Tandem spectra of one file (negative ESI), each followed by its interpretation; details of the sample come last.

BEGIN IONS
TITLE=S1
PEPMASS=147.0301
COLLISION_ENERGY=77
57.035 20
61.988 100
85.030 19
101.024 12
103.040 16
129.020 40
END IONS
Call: Neutral losses: H2O to 129.020, CO2 to 103.040, CH2O2 to 101.024. The ion is C5H7O5-. Retention 13.6 min.

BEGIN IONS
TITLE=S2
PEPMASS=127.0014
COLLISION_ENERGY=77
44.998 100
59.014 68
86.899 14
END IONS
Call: Likely salt cluster ion: C3H4O4Na-. This scan alone may not settle the call. Retention 13.6 min.

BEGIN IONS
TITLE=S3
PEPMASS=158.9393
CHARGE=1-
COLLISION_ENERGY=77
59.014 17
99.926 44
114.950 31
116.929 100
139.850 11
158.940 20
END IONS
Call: Reads as inorganic or metal-containing ion. Retention 13.6 min.

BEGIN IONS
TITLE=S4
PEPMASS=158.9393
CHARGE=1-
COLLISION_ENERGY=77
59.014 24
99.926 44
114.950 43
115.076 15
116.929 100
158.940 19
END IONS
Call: Reads as inorganic or metal-containing ion. Retention 13.6 min.

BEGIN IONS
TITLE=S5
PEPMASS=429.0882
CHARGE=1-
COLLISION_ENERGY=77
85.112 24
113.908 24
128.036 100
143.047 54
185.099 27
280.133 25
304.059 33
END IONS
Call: No confident formula. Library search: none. Retention 13.6 min.

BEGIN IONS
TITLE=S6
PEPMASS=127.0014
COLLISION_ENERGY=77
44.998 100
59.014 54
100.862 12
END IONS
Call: Likely salt cluster ion: C3H4O4Na-. This scan alone may not settle the call. Retention 13.6 min.

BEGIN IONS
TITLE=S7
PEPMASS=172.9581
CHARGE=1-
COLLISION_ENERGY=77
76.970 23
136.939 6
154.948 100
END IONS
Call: Neutral losses: H2O to 154.948. Ion formula probably C2H5O5S2-. This scan alone may not settle the call. Retention 13.6 min.

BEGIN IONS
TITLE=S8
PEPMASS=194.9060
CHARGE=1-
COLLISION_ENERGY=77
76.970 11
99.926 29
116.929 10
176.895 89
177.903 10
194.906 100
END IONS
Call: Reads as inorganic or metal-containing ion. Retention 13.6 min.

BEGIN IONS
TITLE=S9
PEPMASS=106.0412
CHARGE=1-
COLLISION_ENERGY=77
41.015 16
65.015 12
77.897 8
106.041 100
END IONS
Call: C5H4N3-; most likely C5H5N3 as [M-H]-. No structure assigned. Retention 13.6 min.

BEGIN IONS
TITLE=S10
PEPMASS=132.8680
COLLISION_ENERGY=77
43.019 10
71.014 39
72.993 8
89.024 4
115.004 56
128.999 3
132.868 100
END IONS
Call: No confident formula. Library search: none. The spectrum may be mixed. Retention 13.6 min.

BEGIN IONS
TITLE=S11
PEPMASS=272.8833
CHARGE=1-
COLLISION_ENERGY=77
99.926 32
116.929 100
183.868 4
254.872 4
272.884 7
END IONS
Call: Reads as inorganic or metal-containing ion. This scan alone may not settle the call. Retention 13.6 min.

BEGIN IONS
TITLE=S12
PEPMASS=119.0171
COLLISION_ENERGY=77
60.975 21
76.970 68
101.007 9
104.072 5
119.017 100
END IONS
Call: Neutral losses: H2O to 101.007, C3H6 to 76.970. Ion formula probably C4H7O2S-. Retention 13.6 min.

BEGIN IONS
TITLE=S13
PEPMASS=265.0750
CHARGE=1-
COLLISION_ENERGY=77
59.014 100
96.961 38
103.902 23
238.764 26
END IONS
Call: Ion formula probably C10H17O6S-. Retention 13.6 min.

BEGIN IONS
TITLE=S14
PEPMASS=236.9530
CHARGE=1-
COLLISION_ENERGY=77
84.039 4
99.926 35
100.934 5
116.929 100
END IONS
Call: Reads as inorganic or metal-containing ion. This scan alone may not settle the call. Retention 13.6 min.

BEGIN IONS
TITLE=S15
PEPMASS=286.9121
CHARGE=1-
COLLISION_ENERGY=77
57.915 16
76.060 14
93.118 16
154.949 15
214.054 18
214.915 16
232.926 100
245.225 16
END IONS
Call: Reads as inorganic or metal-containing ion. This scan alone may not settle the call. Retention 13.6 min.

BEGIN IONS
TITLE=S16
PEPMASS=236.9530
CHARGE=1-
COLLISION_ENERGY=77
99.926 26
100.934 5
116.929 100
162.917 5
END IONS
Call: Reads as metal adduct ion. Retention 13.6 min.

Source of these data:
Source: Escherichia coli
Mass spectrometer: Thermo Orbitrap Exploris 240
Time: 0 h
Dose: 4x MIC
Material: bacterial cell pellet
Strain: clinical isolate
Study: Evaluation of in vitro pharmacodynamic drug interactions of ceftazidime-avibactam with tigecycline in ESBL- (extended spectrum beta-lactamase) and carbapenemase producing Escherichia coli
